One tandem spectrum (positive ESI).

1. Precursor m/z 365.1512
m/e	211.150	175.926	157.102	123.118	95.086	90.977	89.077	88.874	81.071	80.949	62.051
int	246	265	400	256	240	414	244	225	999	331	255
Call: Ion formula probably C24H22NaO2+. This ion alone may not settle the call. Elutes at 10.4 min.

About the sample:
Mass spectrometer: Thermo Fusion
Material: metabolite standards
Run type: standard
Data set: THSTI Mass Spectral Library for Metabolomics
Keywords: metabolomics, standards
